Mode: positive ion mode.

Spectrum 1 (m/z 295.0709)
[138.9766] 1
[157.0499] 2
[174.9980] 1
[183.0356] 1
[185.0518] 1
[217.0241] 22 <C12H10PS+ (*P(=S)(c1ccccc1)c1ccccc1)>
[218.0275] 3
[219.0196] 1
[295.0710] 100 <C18H16PS+ (precursor)>
What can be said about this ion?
[M+H]+ of C18H15PS, probably Triphenylphosphine sulfide, S=P(c1ccccc1)(c1ccccc1)c1ccccc1. (p = 0.84). It comes off at 10.8 min.
Chance of each structure for C18H15PS [M+H]+: Triphenylphosphine sulfide, S=P(c1ccccc1)(c1ccccc1)c1ccccc1: 84%; 2-diphenylphosphanylbenzenethiol, Sc1ccccc1P(c1ccccc1)c1ccccc1: 4%; other: 12%

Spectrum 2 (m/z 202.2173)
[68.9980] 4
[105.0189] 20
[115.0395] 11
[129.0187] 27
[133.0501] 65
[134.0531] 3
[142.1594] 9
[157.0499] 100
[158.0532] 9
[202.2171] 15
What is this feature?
Tentative composition C12H28NO+. The call may need more than this one scan. Much of the strong signal is not assigned to this ion. It comes off at 10.8 min.

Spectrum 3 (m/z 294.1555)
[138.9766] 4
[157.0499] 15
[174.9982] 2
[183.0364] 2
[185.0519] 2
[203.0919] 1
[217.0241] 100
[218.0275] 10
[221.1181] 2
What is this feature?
Composition C12H24NO7+; not identified further. A better scan would help confirm this. Much of the strong signal is not assigned to this ion. It comes off at 10.8 min.

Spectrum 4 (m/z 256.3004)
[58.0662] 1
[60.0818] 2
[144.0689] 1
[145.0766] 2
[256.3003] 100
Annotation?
[M]+ of C17H38N; probably Trimethyltetradecylammonium, CCCCCCCCCCCCCC[N+](C)(C)C or a near isomer. It comes off at 10.8 min.

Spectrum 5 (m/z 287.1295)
[143.0607] 2
[144.0686] 30 <C9H8N2+•>
[145.0716] 3
[257.1085] 1
[258.1115] 2
[270.1030] 69 <C18H12N3+ loss of NH3>
[271.1098] 24
[272.1142] 4
[287.1296] 100 <C18H15N4+ (precursor)>
What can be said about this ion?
Tentative composition C18H15N4+. (p = 0.67). It comes off at 10.9 min.
Chance of each structure for C18H14N4 [M+H]+: Nc1ccc(-c2ccc(N)c3cccnc23)c2ncccc12 (in silico): 11%; other: 89%

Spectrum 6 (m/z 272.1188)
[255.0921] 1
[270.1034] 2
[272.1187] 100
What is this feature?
Ion C18H14N3+, likely [M+H]+ of C18H13N3; structure open. It comes off at 10.9 min.

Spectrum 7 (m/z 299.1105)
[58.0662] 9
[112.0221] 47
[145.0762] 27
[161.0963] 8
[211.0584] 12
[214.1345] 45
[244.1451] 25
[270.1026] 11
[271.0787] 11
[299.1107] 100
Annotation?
Composition C12H20NaO7+; not identified further. Much of the strong signal is not assigned to this ion. It comes off at 10.9 min.

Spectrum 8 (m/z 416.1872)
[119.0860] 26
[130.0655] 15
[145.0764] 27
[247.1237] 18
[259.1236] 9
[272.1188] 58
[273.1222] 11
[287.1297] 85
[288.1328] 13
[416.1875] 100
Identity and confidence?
Fragments with one fitting formula: 145.0764 C9H9N2+, 130.0655 C9H8N+, 119.0860 C9H11+. Often a marker: 130.0655 (indole methylene); isomers are possible. No confident formula. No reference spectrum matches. It comes off at 11.0 min.

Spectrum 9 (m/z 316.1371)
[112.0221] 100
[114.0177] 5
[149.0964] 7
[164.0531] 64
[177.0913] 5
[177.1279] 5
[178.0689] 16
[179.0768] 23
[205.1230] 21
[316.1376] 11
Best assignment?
Tentative composition C12H23NNaO7+. Another ion of the same compound would help confirm this. It comes off at 11.0 min.

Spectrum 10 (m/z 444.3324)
[57.0709] 36 <C4H9+ (*C(C)(C)C)>
[89.0606] 100
[121.0653] 83 <C8H9O+>
[133.0864] 66
[147.0807] 11 <C10H11O+>
[165.0914] 56 <C10H13O2+>
[209.1177] 20 <C12H17O3+>
[233.1907] 23 <C16H25O+ (*CCOc1ccc(C(C)(C)CC(C)(C)C)cc1)>
[277.2169] 29
[315.1815] 35 <C16H27O6+ (*c1ccc(OCCOCCOCCOCCOCCO)cc1)>
Which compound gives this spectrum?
[M+NH4]+ of C24H42O6, probably CC(C)(C)CC(C)(C)c1ccc(OCCOCCOCCOCCOCCO)cc1. (p = 0.75). It comes off at 11.1 min.
Chance of each structure for C24H42O6 [M+NH4]+: CC(C)(C)CC(C)(C)c1ccc(OCCOCCOCCOCCOCCO)cc1: 75%; other: 25%

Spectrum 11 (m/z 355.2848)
[57.0709] 41 <C4H9+>
[69.0709] 79 <C5H9+>
[71.0501] 45 <C4H7O+>
[81.0708] 63 <C6H9+>
[83.0864] 85 <C6H11+>
[85.0656] 35 <C5H9O+>
[95.0863] 100 <C7H11+>
[97.1019] 82 <C7H13+>
[109.1018] 72 <C8H13+>
[123.1172] 42 <C9H15+>
Identity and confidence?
Ion C21H39O4+, likely [M+H]+ of C21H38O4; structure open. (p = 0.70). It comes off at 11.1 min.

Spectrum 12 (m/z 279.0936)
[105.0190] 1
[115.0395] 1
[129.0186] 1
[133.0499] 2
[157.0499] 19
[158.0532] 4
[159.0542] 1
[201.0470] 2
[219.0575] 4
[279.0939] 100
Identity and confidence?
Tentative composition C18H16OP+. It comes off at 11.1 min.

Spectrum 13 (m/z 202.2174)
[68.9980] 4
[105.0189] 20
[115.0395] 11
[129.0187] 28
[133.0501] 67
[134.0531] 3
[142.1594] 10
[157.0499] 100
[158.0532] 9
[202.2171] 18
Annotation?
Tentative composition C12H28NO+. The call may need more than this one scan. Much of the strong signal is not assigned to this ion. It comes off at 11.1 min.

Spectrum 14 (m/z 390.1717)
[149.0238] 18
[233.1084] 3
[234.1158] 16 <C16H14N2+•>
[235.1192] 3
[246.1030] 100 <C16H12N3+>
[247.1069] 16
[261.1142] 4 <C16H13N4+>
[297.1140] 20 <C19H13N4+ loss of C6H7N>
[373.1450] 12 <C25H17N4+ loss of NH3>
[390.1721] 28 <C25H20N5+ (precursor)>
What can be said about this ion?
Tentative composition C25H20N5+. (p = 0.66). It comes off at 11.3 min.

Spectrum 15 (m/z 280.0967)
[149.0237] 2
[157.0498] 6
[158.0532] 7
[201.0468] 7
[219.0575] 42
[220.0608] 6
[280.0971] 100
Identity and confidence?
Tentative composition C18H16OP+. The selected precursor is its M+1 isotope peak. It comes off at 11.3 min.

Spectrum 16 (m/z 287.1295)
[143.0609] 2
[144.0686] 35 <C9H8N2+•>
[145.0720] 3
[257.1079] 3
[258.1115] 3
[270.1030] 64 <C18H12N3+ loss of NH3>
[271.1097] 21
[272.1151] 3
[285.2987] 2
[287.1297] 100 <C18H15N4+ (precursor)>
Identity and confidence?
Tentative composition C18H15N4+. (p = 0.67). It comes off at 11.4 min.

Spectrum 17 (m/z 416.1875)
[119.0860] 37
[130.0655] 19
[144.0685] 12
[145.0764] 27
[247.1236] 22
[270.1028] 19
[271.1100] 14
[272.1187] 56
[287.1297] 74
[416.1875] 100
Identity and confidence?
Fragments with one fitting formula: 145.0764 C9H9N2+, 130.0655 C9H8N+, 119.0860 C9H11+. Often a marker: 130.0655 (indole methylene); isomers are possible. No confident formula. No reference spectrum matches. It comes off at 11.4 min.

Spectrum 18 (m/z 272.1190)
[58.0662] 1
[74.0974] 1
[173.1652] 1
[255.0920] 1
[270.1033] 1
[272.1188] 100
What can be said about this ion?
Tentative composition C18H14N3+. It comes off at 11.4 min.

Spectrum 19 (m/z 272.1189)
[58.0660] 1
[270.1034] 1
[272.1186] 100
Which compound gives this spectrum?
Tentative composition C18H14N3+. It comes off at 11.6 min.

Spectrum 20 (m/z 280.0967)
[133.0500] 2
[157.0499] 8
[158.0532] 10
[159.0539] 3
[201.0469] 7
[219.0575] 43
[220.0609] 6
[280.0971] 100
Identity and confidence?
Tentative composition C18H16OP+. The selected precursor is its M+1 isotope peak. It comes off at 11.6 min.

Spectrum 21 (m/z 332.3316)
[58.0662] 14 <C3H8N+>
[91.0550] 41 <C7H7+>
[92.0584] 3
[109.1017] 1
[172.9286] 1
[233.8912] 1
[240.2689] 31 <C16H34N+ loss of C7H8>
[240.7769] 1
[241.2728] 4
[332.3316] 100 <C23H42N+ (precursor)>
What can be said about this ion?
Tentatively Benzyl-dimethyl-tetradecylammonium, CCCCCCCCCCCCCC[N+](C)(C)Cc1ccccc1 or a related isomer (C23H42N, [M]+). The call may need more than this one scan. (p = 0.58). It comes off at 11.6 min.
Chance of each structure for C23H42N [M]+: Benzyl-dimethyl-tetradecylammonium, CCCCCCCCCCCCCC[N+](C)(C)Cc1ccccc1: 58%; other: 42%

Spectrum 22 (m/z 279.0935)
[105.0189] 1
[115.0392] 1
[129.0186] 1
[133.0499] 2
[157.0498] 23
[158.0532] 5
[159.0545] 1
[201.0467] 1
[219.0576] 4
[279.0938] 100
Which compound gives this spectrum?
Tentative composition C18H16OP+. It comes off at 11.7 min.

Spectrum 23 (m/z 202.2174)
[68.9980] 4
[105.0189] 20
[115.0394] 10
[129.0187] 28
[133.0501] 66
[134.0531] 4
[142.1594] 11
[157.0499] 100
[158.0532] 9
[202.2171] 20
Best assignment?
Tentative composition C12H28NO+. The call may need more than this one scan. Much of the strong signal is not assigned to this ion. It comes off at 11.7 min.

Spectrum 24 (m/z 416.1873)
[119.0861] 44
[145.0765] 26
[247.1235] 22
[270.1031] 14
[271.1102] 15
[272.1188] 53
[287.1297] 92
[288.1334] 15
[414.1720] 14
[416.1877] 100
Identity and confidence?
Fragments with one fitting formula: 145.0765 C9H9N2+, 119.0861 C9H11+. No confident formula. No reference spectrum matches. It comes off at 11.8 min.

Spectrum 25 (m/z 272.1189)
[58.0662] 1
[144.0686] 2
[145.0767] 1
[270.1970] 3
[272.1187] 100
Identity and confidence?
Ion C18H14N3+, likely [M+H]+ of C18H13N3; structure open. It comes off at 11.8 min.

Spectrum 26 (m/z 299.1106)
[58.0662] 3
[67.9038] 2
[76.9211] 2
[97.1018] 2 <C7H13+>
[155.0605] 4
[211.0582] 11 <C8H12NaO5+ loss of C4H8O2>
[225.0738] 3 <C9H14NaO5+ loss of C3H6O2>
[270.1031] 8
[271.0795] 7 <C10H16NaO7+ loss of C2H4>
[299.1107] 100 <C12H20NaO7+ (precursor)>
What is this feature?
[M+Na]+ of C12H20O7, probably Triethyl citrate, CCOC(=O)CC(O)(CC(=O)OCC)C(=O)OCC. (p = 0.86). It comes off at 11.8 min.
Chance of each structure for C12H20O7 [M+Na]+: Triethyl citrate, CCOC(=O)CC(O)(CC(=O)OCC)C(=O)OCC: 86%; other: 14%

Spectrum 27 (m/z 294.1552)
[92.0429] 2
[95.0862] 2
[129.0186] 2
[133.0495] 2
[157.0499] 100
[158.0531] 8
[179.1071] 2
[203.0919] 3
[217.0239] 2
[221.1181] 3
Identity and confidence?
[M+NH4]+ of C12H20O7, probably Triethyl citrate, CCOC(=O)CC(O)(CC(=O)OCC)C(=O)OCC. Likely class: Carboxylic acids and derivatives. (p = 0.88). It comes off at 11.9 min.
Chance of each structure for C12H20O7 [M+NH4]+: Triethyl citrate, CCOC(=O)CC(O)(CC(=O)OCC)C(=O)OCC: 88%; other: 12%

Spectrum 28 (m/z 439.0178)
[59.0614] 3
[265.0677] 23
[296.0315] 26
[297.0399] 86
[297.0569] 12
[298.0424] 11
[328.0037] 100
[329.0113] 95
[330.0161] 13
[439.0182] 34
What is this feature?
Ranked ion formulas (unconfirmed): C19H11N4O5S2+ 0.14. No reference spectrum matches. It comes off at 12.2 min.

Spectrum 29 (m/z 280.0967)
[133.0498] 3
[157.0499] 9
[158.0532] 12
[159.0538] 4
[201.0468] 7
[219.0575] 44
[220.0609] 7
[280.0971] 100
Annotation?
Tentative composition C18H16OP+. The selected precursor is its M+1 isotope peak. It comes off at 12.3 min.

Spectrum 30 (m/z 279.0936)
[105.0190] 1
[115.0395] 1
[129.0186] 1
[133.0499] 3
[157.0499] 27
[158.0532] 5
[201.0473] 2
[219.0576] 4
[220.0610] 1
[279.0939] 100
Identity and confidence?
Tentative composition C18H16OP+. It comes off at 12.4 min.

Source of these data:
Source: Homo sapiens
Instrument: Q Exactive
Study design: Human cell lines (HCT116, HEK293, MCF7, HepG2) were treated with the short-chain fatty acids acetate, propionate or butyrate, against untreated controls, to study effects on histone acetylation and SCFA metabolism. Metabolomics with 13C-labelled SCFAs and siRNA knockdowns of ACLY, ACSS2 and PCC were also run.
Material: cultured cells
Time: 0.16700000000000001 h
Study: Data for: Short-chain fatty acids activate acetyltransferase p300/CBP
